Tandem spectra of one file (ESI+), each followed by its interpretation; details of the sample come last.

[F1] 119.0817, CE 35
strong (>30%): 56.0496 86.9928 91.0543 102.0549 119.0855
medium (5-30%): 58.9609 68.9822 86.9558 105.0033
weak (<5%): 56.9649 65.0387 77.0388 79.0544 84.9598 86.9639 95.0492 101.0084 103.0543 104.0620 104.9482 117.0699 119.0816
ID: Likely formula C4H10N2O2 ([M+H]+, ion C4H11N2O2+). Class: Carboxylic acids and derivatives. The spectrum may be mixed. It comes off at 8.1 min.
Structure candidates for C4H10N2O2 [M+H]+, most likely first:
2,4-Diaminobutyric acid, NCCC(N)C(=O)O, p=0.47
N-(2-Aminoethyl)glycine, NCCNCC(=O)O, p=0.15
2,3-diaminobutanoic acid, CC(N)C(N)C(=O)O, p=0.03
other, p=0.35
Peak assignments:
119.0816 precursor
102.0549 C4H8NO2+ loss of NH3
56.0496 C3H6N+ loss of CH5NO2

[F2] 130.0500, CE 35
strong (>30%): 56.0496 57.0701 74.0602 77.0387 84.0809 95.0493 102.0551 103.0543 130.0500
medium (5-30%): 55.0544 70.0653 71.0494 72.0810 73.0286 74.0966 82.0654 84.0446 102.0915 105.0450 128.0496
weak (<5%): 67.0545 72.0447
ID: Composition C5H8NO3+; not identified further. The spectrum may be mixed. It comes off at 8.1 min.

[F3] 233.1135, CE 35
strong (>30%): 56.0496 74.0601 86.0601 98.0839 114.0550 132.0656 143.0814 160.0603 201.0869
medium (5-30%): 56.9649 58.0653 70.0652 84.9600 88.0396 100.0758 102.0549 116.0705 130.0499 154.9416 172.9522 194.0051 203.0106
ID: Best ion formula, uncertain: C9H17N2O5+. It comes off at 8.1 min.
Peak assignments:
201.0869 C8H13N2O4+ loss of CH4O
160.0603 C6H10NO4+ loss of C3H7NO
143.0814 C6H11N2O2+ loss of C3H6O3
132.0656 C5H10NO3+
130.0499 C5H8NO3+
116.0705 C5H10NO2+
114.0550 C5H8NO2+
102.0549 C4H8NO2+
100.0758 C5H10NO+
88.0396 C3H6NO2+
86.0601 C4H8NO+
74.0601 C3H8NO+
70.0652 C4H8N+
58.0653 C3H8N+
56.0496 C3H6N+

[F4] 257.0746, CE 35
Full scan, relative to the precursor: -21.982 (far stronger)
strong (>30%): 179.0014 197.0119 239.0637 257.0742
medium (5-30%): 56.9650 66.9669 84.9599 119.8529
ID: Composition C8H14N2NaO6+; not identified further. This ion alone may not settle the call. It comes off at 8.1 min.

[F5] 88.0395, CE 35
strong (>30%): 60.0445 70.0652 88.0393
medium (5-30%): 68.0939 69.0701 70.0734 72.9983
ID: Likely formula C3H5NO2 ([M+H]+, ion C3H6NO2+). It comes off at 8.1 min.

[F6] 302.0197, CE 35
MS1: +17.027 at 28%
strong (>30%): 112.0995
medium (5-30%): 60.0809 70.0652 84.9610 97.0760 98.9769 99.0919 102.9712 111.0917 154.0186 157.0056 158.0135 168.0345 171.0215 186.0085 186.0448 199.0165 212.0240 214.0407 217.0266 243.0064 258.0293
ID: Reads as iron adduct ion (FeC9H14N2O6+). It comes off at 8.1 min.

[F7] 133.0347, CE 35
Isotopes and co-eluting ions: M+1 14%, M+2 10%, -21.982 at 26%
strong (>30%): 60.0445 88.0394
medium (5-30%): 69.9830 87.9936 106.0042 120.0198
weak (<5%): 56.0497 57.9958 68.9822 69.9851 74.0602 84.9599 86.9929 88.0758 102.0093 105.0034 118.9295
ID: No formula scored well. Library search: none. It comes off at 8.1 min.

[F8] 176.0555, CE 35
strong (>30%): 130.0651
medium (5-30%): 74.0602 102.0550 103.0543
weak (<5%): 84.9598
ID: Composition C6H10NO5+; not identified further. A better scan would help confirm this. Much of the strong signal is not assigned to this ion. The spectrum may be mixed. It comes off at 8.1 min.

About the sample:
Acquired on: Thermo Orbitrap ID-X tribrid
Run type: pooled QC
This injection: material: Blood (plasma); chromatography: Reversed phase; Thermo Accucore C18 (100 2.1mm, 2.6um)
Study: Metabolomics of COVID patients
